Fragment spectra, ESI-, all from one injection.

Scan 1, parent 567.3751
57.035  53 <C3H5O->
59.014  684 <C2H3O2->
61.988  392
71.014  414 <C3H3O2->
73.030  166 <C3H5O2->
78.959  142
83.014  75 <C4H3O2->
85.030  187 <C4H5O2->
89.024  69 <C3H5O3->
96.960  552
99.009  65 <C4H3O3->
101.024  262 <C4H5O3->
113.024  101 <C5H5O3->
137.097  126 <C9H13O->
145.062  215
155.108  652 <C9H15O2->
161.046  91 <C6H9O5->
193.050  89 <C10H9O4->
199.098  198 <C10H15O4->
481.180  80
507.354  999 <C26H51O9- (loss of C2H4O2)>
523.188  106
Call: Tentative composition C28H55O11-. Estimated probability 0.82. Collision energy 27.5.

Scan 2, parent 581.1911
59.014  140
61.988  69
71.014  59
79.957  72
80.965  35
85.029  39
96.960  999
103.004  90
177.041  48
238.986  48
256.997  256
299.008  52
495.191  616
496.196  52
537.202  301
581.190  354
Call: Mass differences fit CO2 to 537.202, C3H2O3 to 495.191. Fragments with one fitting formula: 103.004 C3H3O4-, 71.014 C3H3O2-, 59.014 C2H3O2-. Collision energy 27.5.

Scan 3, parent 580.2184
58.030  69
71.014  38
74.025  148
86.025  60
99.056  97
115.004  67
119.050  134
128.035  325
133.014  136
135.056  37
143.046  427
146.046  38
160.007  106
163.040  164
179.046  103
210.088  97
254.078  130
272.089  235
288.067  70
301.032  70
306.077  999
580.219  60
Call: Formula candidates: C23H38N3O12S-, score 0.73. Under C23H38N3O12S-: peaks explained: 306.077 C10H16N3O6S-, 301.032 C10H9N2O9-, 272.089 C10H14N3O6-, 254.078 C10H12N3O5-, 210.088 C9H12N3O3-, 179.046 C8H7N2O3-, 163.040 C9H7O3-, 160.007 C5H6NO3S-, 143.046 C5H7N2O3-, 133.014 C4H5O5-, 128.035 C5H6NO3-, 119.050 C8H7O-, 115.004 C4H3O4-, 99.056 C4H7N2O-, 86.025 C3H4NO2-, 74.025 C2H4NO2-, 58.030 C2H4NO-. Collision energy 27.5.

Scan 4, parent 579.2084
59.014  999 <C2H3O2->
126.905  46
227.035  34
255.030  166
256.033  152
257.035  134
283.025  294
284.028  253
285.038  514
286.044  395
287.046  397
297.077  78 <C17H13O5->
309.077  114
309.113  41
312.100  100 <C18H16O5-•>
324.100  118 <C19H16O5-•>
327.124  431 <C19H19O5->
328.126  35
339.124  379 <C20H19O5->
431.097  162
432.099  263
433.104  491
Call: Tentative composition C28H35O13-. Estimated probability 0.80. Collision energy 27.5.

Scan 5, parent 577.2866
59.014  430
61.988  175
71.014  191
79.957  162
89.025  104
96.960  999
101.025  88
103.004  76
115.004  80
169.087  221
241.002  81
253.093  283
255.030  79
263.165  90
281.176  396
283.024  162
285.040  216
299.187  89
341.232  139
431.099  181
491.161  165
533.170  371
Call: Tentative composition C27H45O13-. Collision energy 27.5.

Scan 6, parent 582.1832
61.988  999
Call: Formula candidates: C30H33ClN3O5S-, score 0.08. Collision energy 27.5.

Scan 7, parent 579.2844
59.014  49 <C2H3O2->
71.014  75 <C3H3O2->
78.959  67
78.986  56 <CH3O2S->
79.957  107
80.965  630 <HO3S->
85.029  37 <C4H5O2->
94.981  161 <CH3O3S->
96.960  81 <HO4S->
101.024  28 <C4H5O3->
106.981  27 <C2H3O3S->
122.976  33 <C2H3O4S->
125.024  29 <C6H5O3->
134.976  49 <C3H3O4S->
148.991  61 <C4H5O4S->
152.986  50 <C3H5O5S->
164.986  104 <C4H5O5S->
225.007  136 <C6H9O7S->
281.249  226 <C18H33O2->
299.045  30 <C9H15O9S->
506.325  146
579.284  999 <precursor>
Call: Probably SQMG 18:2, C27H48O11S, as [M-H]-. Estimated probability 0.83. Collision energy 27.5.

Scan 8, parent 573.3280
59.014  999 <C2H3O2->
61.988  362
71.014  285 <C3H3O2->
78.959  112
89.024  111 <C3H5O3->
96.960  304
101.025  163 <C4H5O3->
143.071  273 <C7H11O3->
152.917  153
171.103  217 <C9H15O3->
183.102  229
194.926  114
211.134  365 <C12H19O3->
487.324  116
Call: Tentative composition C29H49O11-. Estimated probability 0.79. Collision energy 27.5.

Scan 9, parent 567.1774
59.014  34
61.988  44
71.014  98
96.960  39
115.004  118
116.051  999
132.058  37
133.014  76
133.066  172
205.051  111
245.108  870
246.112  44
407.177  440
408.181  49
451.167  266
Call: Formula candidates: C32H27N2O8-, score 0.63. Top candidate: [M-H]- of C32H28N2O8. Under C32H27N2O8-: main product ions: 451.167 C28H23N2O4-, 407.177 C27H23N2O2-, 245.108 C17H13N2-, 205.051 C11H9O4-, 133.066 C9H9O-, 133.014 C4H5O5-, 116.051 C8H6N-, 115.004 C4H3O4-, 71.014 C3H3O2-. Collision energy 27.5.

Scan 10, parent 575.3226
59.014  999 <C2H3O2->
Call: Ion C32H47O9-, likely [M-H]- of C32H48O9; structure open. Estimated probability 0.83. Collision energy 27.5.

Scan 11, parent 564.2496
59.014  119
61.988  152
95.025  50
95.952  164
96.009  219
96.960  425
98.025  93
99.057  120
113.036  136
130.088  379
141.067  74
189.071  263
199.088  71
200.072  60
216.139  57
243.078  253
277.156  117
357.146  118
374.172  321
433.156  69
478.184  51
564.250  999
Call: Formula candidates: C26H38N5O7S-, score 0.62. Under C26H38N5O7S-: main product ions: 433.156 C20H25N4O5S-, 374.172 C11H28N5O7S-, 277.156 C15H21N2O3-, 141.067 C6H9N2O2-, 130.088 C6H12NO2-, 113.036 C4H5N2O2-, 99.057 C4H7N2O-, 98.025 C4H4NO2-, 96.960 HO4S-, 96.009 C4H2NO2-, 95.025 C4H3N2O-, 59.014 C2H3O2-. Collision energy 27.5.

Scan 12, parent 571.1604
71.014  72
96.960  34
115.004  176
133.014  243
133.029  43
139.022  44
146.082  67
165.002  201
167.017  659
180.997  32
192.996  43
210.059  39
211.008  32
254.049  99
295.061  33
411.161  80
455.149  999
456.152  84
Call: Fragments with one fitting formula: 146.082 C6H12NO3-, 115.004 C4H3O4-, 71.014 C3H3O2-. Collision energy 27.5.

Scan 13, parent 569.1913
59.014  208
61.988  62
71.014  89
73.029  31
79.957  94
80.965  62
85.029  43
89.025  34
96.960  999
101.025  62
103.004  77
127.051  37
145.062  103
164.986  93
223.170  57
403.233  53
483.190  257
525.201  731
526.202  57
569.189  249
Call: Fragments with one fitting formula: 145.062 C5H9N2O3-, 103.004 C3H3O4-, 101.025 C4H5O3-, 71.014 C3H3O2-, 59.014 C2H3O2-. Collision energy 27.5.

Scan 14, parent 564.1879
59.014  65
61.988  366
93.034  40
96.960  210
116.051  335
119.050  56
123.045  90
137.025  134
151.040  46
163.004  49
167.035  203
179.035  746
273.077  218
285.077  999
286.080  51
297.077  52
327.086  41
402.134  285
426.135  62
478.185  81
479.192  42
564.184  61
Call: Fragments with one fitting formula: 123.045 C7H7O2-, 119.050 C8H7O-, 116.051 C8H6N-, 59.014 C2H3O2-. Collision energy 27.5.

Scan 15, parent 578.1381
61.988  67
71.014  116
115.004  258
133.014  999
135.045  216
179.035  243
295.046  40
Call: Fragments with one fitting formula: 115.004 C4H3O4-, 71.014 C3H3O2-. Collision energy 27.5.

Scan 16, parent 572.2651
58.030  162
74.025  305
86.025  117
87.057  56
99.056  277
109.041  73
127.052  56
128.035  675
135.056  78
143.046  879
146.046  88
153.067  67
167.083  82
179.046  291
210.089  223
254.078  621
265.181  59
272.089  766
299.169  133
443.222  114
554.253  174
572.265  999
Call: Formula candidates: C27H35FN7O6-, score 0.65; C26H42N3O9S-, score 0.35. Top candidate: [M-H]- of C27H36FN7O6. Under C27H35FN7O6-: fragment formulas: 554.253 C27H33FN7O5-, 265.181 C16H25O3-, 254.078 C10H12N3O5-, 210.089 C9H12N3O3-, 179.046 C8H7N2O3-, 167.083 C8H11N2O2-, 153.067 C7H9N2O2-, 146.046 C5H8NO4-, 143.046 C5H7N2O3-, 135.056 C7H7N2O-, 128.035 C5H6NO3-, 127.052 C5H7N2O2-, 109.041 C5H5N2O-, 99.056 C4H7N2O-, 87.057 C3H7N2O-, 86.025 C3H4NO2-, 74.025 C2H4NO2-, 58.030 C2H4NO-. Mass differences fit C5H7NO3 to 443.222. Collision energy 27.5.

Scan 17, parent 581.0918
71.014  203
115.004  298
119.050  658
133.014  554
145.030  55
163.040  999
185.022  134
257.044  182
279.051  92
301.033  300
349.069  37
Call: Fragments with one fitting formula: 115.004 C4H3O4-, 71.014 C3H3O2-. Collision energy 27.5.

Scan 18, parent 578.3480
59.014  146 <C2H3O2->
61.988  286
71.014  37
78.959  54 <O3P->
79.957  42
80.965  308
94.981  78
164.987  48
225.008  47
242.079  31
279.233  999 <C18H31O2->
280.236  58
504.310  310 <C25H47NO7P- (loss of C3H6O2)>
505.315  39
Call: Tentative composition C28H53NO9P-. Estimated probability 0.56. Collision energy 27.5.

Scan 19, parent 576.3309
59.014  157 <C2H3O2->
78.959  70 <O3P->
242.080  31
277.217  999 <C18H29O2->
278.221  57
502.294  311 <C25H45NO7P- (loss of C3H6O2)>
Call: Ion C28H51NO9P-, likely [M+CH3COO]- of C26H48NO7P; structure open. Class: Glycerophospholipids. Estimated probability 0.85. Collision energy 27.5.

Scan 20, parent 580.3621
59.014  185 <C2H3O2->
78.959  228 <O3P->
80.965  47
152.996  35
168.043  40 <C4H11NO4P->
224.070  80 <C7H15NO5P->
281.249  999 <C18H33O2->
282.252  55
506.325  657 <C25H49NO7P- (loss of C3H6O2)>
507.328  52
Call: A weak lead: LPC 18:1, C26H52NO7P, [M+CH3COO]-. Estimated probability 0.58. Collision energy 27.5.

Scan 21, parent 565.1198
71.014  192 <C3H3O2->
99.009  61 <C4H3O3->
115.004  487 <C4H3O4->
133.014  999 <C4H5O5->
135.030  62 <C4H7O5->
174.018  35
175.025  59 <C6H7O6->
187.077  148 <C12H11O2->
189.092  34
211.039  40
213.092  33
215.071  71 <C13H11O3->
229.088  33
231.102  90 <C14H15O3->
243.102  119 <C15H15O3->
259.098  140 <C15H15O4->
269.082  81
275.093  136 <C15H15O5->
287.093  157 <C16H15O5->
313.071  35
331.081  47
391.104  51 <C19H19O9->
Call: Tentative composition C25H25O15-. Estimated probability 0.82. Collision energy 27.5.

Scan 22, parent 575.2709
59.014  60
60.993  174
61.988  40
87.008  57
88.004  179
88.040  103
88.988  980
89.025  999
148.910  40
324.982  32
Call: Fragments with one fitting formula: 89.025 C3H5O3-, 88.040 C3H6NO2-, 59.014 C2H3O2-. Often a marker: 89.025 (lactate); isomers are possible. Collision energy 27.5.

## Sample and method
Source given for the study: Raphanus sativus
MS platform: Q Exactive
Data set: Reference metabolome of Raphanus sativus, several tissues, redundant spectra removed
